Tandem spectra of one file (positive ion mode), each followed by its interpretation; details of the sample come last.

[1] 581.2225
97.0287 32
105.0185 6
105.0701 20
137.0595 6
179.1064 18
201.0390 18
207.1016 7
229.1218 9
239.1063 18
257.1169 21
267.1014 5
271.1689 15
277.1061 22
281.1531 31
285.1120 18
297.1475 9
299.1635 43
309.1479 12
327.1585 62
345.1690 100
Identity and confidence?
C28H37O13+; most likely C28H36O13 as [M+H]+. No structure assigned. Class: Prenol lipids. Estimated probability 0.79. Elutes at 307 s.
Fragment ions: 97.0287 C5H5O2+; 105.0185 C3H5O4+; 105.0701 C8H9+; 137.0595 C8H9O2+; 179.1064 C11H15O2+; 201.0390 C8H9O6+; 207.1016 C12H15O3+; 229.1218 C15H17O2+; 239.1063 C16H15O2+; 257.1169 C16H17O3+; 267.1014 C17H15O3+; 271.1689 C18H23O2+; 281.1531 C19H21O2+; 285.1120 C17H17O4+; 299.1635 C19H23O3+; 309.1479 C20H21O3+; 327.1585 C20H23O4+; 345.1690 C20H25O5+

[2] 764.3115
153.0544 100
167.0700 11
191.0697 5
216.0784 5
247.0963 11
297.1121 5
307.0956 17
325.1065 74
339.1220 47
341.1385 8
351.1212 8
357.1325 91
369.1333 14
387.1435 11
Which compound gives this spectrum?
Tentatively COc1cc(C(O)C(CO)Oc2c(OC)cc(C3Oc4c(OC)cc(C=CCO)cc4C3COC3OC(CO)C(O)C(O)C3O)cc2OC)ccc1O or a related isomer (C37H46O16, [M+NH4]+). Class: 2-arylbenzofuran flavonoids. Estimated probability 0.50. Elutes at 291 s.
Fragment ions: 153.0544 C8H9O3+; 167.0700 C9H11O3+; 191.0697 C11H11O3+; 247.0963 C14H15O4+; 297.1121 C18H17O4+; 325.1065 C19H17O5+; 341.1385 C20H21O5+; 369.1333 C21H21O6+; 387.1435 C21H23O7+
Structure candidates for C37H46O16 [M+NH4]+, most likely first: 0.13 COc1cc(C(O)C(CO)Oc2c(OC)cc(C3Oc4c(OC)cc(C=CCO)cc4C3COC3OC(CO)C(O)C(O)C3O)cc2OC)ccc1O; 0.03 COc1cc(C(O)C(CO)Oc2c(OC)cc(C3Oc4c(OC)cc(C=CCO)cc4C3CO)cc2OC)ccc1OC1OC(CO)C(O)C(O)C1O (in silico); 0.84 not listed

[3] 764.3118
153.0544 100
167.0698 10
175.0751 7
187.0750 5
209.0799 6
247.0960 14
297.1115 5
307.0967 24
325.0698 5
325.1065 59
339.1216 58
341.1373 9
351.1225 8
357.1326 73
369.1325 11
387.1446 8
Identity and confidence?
Tentatively COc1cc(C(O)C(CO)Oc2c(OC)cc(C3Oc4c(OC)cc(C=CCO)cc4C3COC3OC(CO)C(O)C(O)C3O)cc2OC)ccc1O or a related isomer (C37H46O16, [M+NH4]+). Class: 2-arylbenzofuran flavonoids. Estimated probability 0.50. Elutes at 288 s.
Fragment ions: 153.0544 C8H9O3+; 167.0698 C9H11O3+; 175.0751 C11H11O2+; 187.0750 C12H11O2+; 247.0960 C14H15O4+; 297.1115 C18H17O4+; 307.0967 C19H15O4+; 325.1065 C19H17O5+; 351.1225 C21H19O5+; 357.1326 C20H21O6+; 369.1325 C21H21O6+; 387.1446 C21H23O7+
Structure candidates for C37H46O16 [M+NH4]+, most likely first: 0.13 COc1cc(C(O)C(CO)Oc2c(OC)cc(C3Oc4c(OC)cc(C=CCO)cc4C3COC3OC(CO)C(O)C(O)C3O)cc2OC)ccc1O; 0.03 COc1cc(C(O)C(CO)Oc2c(OC)cc(C3Oc4c(OC)cc(C=CCO)cc4C3CO)cc2OC)ccc1OC1OC(CO)C(O)C(O)C1O (in silico); 0.84 not listed

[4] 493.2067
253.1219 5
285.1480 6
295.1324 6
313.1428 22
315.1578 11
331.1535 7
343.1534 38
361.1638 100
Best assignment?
C25H33O10+; most likely C25H32O10 as [M+H]+. No structure assigned. Elutes at 286 s.

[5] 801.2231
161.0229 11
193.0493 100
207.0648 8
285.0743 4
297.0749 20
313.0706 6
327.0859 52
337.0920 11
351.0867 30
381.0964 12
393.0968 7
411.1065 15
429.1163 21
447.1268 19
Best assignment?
C38H41O19+; most likely C38H40O19 as [M+H]+. No structure assigned. Class: Flavonoids. Estimated probability 0.99. Elutes at 295 s.
Fragment ions: 161.0229 C9H5O3+; 193.0493 C10H9O4+; 207.0648 C11H11O4+; 313.0706 C17H13O6+; 327.0859 C18H15O6+; 337.0920 C16H17O8+; 351.0867 C20H15O6+; 381.0964 C21H17O7+; 393.0968 C22H17O7+
Structure candidates for C38H40O19 [M+H]+, most likely first: 0.11 COc1cc(C=CC(=O)OCC2OC(OC3C(c4c(OC)cc5oc(-c6ccc(O)cc6)cc(=O)c5c4O)OC(CO)C(O)C3O)C(O)C(O)C2O)cc(O)c1O (in silico); 0.89 not listed

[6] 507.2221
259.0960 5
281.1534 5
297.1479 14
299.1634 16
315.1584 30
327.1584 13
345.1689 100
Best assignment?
C26H35O10+; most likely C26H34O10 as [M+H]+. No structure assigned. Elutes at 291 s.

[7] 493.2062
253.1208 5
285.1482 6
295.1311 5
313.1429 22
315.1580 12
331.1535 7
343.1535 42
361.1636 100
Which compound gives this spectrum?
C25H33O10+; most likely C25H32O10 as [M+H]+. No structure assigned. Elutes at 287 s.

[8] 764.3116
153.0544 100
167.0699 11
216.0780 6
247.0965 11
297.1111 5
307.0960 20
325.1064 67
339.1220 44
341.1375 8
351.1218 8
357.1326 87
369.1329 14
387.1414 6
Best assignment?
Tentatively COc1cc(C(O)C(CO)Oc2c(OC)cc(C3Oc4c(OC)cc(C=CCO)cc4C3COC3OC(CO)C(O)C(O)C3O)cc2OC)ccc1O or a related isomer (C37H46O16, [M+NH4]+). Class: 2-arylbenzofuran flavonoids. Estimated probability 0.50. Elutes at 290 s.
Fragment ions: 153.0544 C8H9O3+; 167.0699 C9H11O3+; 247.0965 C14H15O4+; 307.0960 C19H15O4+; 325.1064 C19H17O5+; 339.1220 C20H19O5+; 357.1326 C20H21O6+; 369.1329 C21H21O6+
Structure candidates for C37H46O16 [M+NH4]+, most likely first: 0.13 COc1cc(C(O)C(CO)Oc2c(OC)cc(C3Oc4c(OC)cc(C=CCO)cc4C3COC3OC(CO)C(O)C(O)C3O)cc2OC)ccc1O; 0.03 COc1cc(C(O)C(CO)Oc2c(OC)cc(C3Oc4c(OC)cc(C=CCO)cc4C3CO)cc2OC)ccc1OC1OC(CO)C(O)C(O)C1O (in silico); 0.84 not listed

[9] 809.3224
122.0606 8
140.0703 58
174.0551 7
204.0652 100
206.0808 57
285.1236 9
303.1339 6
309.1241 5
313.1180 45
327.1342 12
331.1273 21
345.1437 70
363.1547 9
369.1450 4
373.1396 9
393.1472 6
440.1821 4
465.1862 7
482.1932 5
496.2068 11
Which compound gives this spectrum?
Ion formula probably C39H53O18+. This ion alone may not settle the call. Some main peaks are unassigned, so the spectrum may be mixed. Elutes at 295 s.

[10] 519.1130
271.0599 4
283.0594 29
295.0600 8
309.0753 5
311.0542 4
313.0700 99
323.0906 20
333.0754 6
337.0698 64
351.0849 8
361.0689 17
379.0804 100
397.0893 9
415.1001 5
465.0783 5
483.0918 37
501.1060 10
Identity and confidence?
C24H23O13+; most likely C24H22O13 as [M+H]+. No structure assigned. Elutes at 290 s.

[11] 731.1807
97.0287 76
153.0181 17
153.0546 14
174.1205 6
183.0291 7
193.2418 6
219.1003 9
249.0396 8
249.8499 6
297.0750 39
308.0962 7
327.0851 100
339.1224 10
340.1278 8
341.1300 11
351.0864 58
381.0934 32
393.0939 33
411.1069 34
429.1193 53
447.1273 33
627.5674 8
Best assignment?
C34H35O18+; most likely C34H34O18 as [M+H]+. No structure assigned. Class: Flavonoids. Estimated probability 0.98. Elutes at 291 s.
Fragment ions: 97.0287 C5H5O2+; 153.0181 C7H5O4+; 153.0546 C8H9O3+; 183.0291 C8H7O5+; 249.0396 C12H9O6+; 339.1224 C20H19O5+; 351.0864 C20H15O6+; 411.1069 C22H19O8+; 429.1193 C22H21O9+

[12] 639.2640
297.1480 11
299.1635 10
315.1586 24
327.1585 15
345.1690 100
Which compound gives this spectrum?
C31H43O14+; most likely C31H42O14 as [M+H]+. No structure assigned. Estimated probability 0.87. Elutes at 304 s.
Fragment ions: 297.1480 C19H21O3+; 315.1586 C19H23O4+; 327.1585 C20H23O4+; 345.1690 C20H25O5+

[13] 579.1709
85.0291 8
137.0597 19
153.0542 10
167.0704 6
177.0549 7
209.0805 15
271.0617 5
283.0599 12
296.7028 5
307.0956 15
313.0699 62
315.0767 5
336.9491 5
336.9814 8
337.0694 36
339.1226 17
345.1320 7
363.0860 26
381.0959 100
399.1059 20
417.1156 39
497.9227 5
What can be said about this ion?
The ion is C27H31O14+. Elutes at 284 s.

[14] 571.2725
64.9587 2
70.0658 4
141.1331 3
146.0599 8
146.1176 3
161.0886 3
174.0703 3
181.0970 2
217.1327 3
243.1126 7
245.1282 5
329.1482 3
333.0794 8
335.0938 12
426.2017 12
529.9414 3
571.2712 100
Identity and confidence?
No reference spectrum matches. No formula scored well. By mass alone: 146.1176 C7H16NO2+, 146.0599 C9H8NO+. Elutes at 289 s.

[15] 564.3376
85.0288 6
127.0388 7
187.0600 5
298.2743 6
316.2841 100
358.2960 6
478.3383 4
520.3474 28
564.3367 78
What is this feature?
Ion formula probably C27H50NO11+. Estimated probability 0.57. Elutes at 297 s.
Fragment ions: 85.0288 C4H5O2+; 127.0388 C6H7O3+; 187.0600 C8H11O5+; 298.2743 C18H36NO2+; 316.2841 C18H38NO3+; 358.2960 C20H40NO4+; 478.3383 C24H48NO8+ (loss of C3H2O3); 520.3474 C26H50NO9+ (loss of CO2); 564.3367 C27H50NO11+ precursor

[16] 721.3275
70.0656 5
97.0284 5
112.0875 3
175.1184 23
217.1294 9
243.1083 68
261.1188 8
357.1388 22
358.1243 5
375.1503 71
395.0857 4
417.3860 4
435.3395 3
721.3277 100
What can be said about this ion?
Ion formula probably C36H50NO14+. What was isolated is the M+1 isotope of that ion. Estimated probability 0.57. Elutes at 295 s.

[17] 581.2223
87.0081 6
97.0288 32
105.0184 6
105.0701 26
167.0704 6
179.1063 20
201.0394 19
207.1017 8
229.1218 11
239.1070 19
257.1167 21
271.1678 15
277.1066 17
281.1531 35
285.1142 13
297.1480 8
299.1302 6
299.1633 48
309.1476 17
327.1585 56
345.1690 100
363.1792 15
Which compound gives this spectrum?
C28H37O13+; most likely C28H36O13 as [M+H]+. No structure assigned. Class: Prenol lipids. Estimated probability 0.79. Elutes at 306 s.
Fragment ions: 87.0081 C3H3O3+; 97.0288 C5H5O2+; 105.0184 C3H5O4+; 105.0701 C8H9+; 167.0704 C9H11O3+; 179.1063 C11H15O2+; 201.0394 C8H9O6+; 207.1017 C12H15O3+; 229.1218 C15H17O2+; 239.1070 C16H15O2+; 257.1167 C16H17O3+; 277.1066 C15H17O5+; 281.1531 C19H21O2+; 297.1480 C19H21O3+; 327.1585 C20H23O4+; 345.1690 C20H25O5+

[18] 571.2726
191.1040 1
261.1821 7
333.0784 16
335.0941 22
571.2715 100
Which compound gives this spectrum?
C26H44NaO12+; most likely C26H44O12 as [M+Na]+. No structure assigned. Elutes at 285 s.

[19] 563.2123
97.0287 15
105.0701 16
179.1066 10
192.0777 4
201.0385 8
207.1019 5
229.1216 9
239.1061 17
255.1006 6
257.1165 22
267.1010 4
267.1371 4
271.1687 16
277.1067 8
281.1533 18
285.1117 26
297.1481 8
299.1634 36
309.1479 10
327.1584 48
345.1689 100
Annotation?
C28H35O12+; most likely C28H34O12 as [M+H]+. No structure assigned. Estimated probability 0.70. Elutes at 306 s.
Fragment ions: 97.0287 C5H5O2+; 105.0701 C8H9+; 179.1066 C11H15O2+; 207.1019 C12H15O3+; 229.1216 C15H17O2+; 239.1061 C16H15O2+; 257.1165 C16H17O3+; 267.1010 C17H15O3+; 271.1687 C18H23O2+; 277.1067 C15H17O5+; 281.1533 C19H21O2+; 285.1117 C17H17O4+; 297.1481 C19H21O3+; 309.1479 C20H21O3+; 327.1584 C20H23O4+

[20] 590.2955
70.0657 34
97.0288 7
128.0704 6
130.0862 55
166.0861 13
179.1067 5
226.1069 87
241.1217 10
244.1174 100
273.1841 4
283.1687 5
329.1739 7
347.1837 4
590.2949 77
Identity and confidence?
Ion formula probably C31H44NO10+. Estimated probability 0.53. Elutes at 297 s.
Fragment ions: 70.0657 C4H8N+; 97.0288 C5H5O2+; 128.0704 C6H10NO2+; 130.0862 C6H12NO2+; 166.0861 C9H12NO2+; 179.1067 C11H15O2+; 226.1069 C11H16NO4+; 241.1217 C16H17O2+; 244.1174 C11H18NO5+; 283.1687 C19H23O2+; 590.2949 C31H44NO10+ precursor

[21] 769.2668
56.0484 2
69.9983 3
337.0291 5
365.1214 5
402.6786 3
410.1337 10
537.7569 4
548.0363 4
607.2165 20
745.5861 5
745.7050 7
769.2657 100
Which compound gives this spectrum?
Tentatively COc1cc(C2OC(c3cc(OC)c(OC(CO)C(O)c4ccc(OC5OC(CO)C(O)C(O)C5O)c(OC)c4)c(OC)c3)C3COCC23)ccc1O or a related isomer (C37H46O16, [M+Na]+). A better scan would help confirm this. Estimated probability 0.51. Elutes at 291 s.
Fragment ions: 365.1214 C16H22NaO8+; 410.1337 C21H23NaO7+•; 607.2165 C31H36NaO11+; 769.2657 C37H46NaO16+ precursor

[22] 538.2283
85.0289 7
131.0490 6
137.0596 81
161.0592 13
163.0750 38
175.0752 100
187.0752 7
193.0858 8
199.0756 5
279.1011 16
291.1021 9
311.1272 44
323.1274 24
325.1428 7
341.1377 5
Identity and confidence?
Tentatively COc1cc(C2Oc3c(OC)cc(C=CCO)cc3C2COC2OC(CO)C(O)C(O)C2O)ccc1O or a related isomer (C26H32O11, [M+NH4]+). Class: 2-arylbenzofuran flavonoids. Estimated probability 0.52. Elutes at 284 s.
Fragment ions: 85.0289 C4H5O2+; 131.0490 C9H7O+; 137.0596 C8H9O2+; 161.0592 C10H9O2+; 163.0750 C10H11O2+; 175.0752 C11H11O2+; 187.0752 C12H11O2+; 193.0858 C11H13O3+; 199.0756 C13H11O2+; 279.1011 C18H15O3+; 291.1021 C19H15O3+; 311.1272 C19H19O4+; 325.1428 C20H21O4+
Structure candidates for C26H32O11 [M+NH4]+, most likely first: 0.30 Dehydrodiconiferyl alcohol 4-O-beta-D-glucopyranoside, COc1cc(C2Oc3c(OC)cc(C=CCO)cc3C2CO)ccc1OC1OC(CO)C(O)C(O)C1O; 0.05 COc1cc(C2Oc3c(OC)cc(C=CCO)cc3C2COC2OC(CO)C(O)C(O)C2O)ccc1O; 0.05 COc1cc(C2Oc3c(OC)cc(C=CCOC4OC(CO)C(O)C(O)C4O)cc3C2CO)ccc1O; 0.60 not listed

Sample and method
Organism or sample type: Thunbergia battiscombei
MS platform: Orbitrap Fusion
Material: stem
Setting: botanical garden, adult live plants
Title: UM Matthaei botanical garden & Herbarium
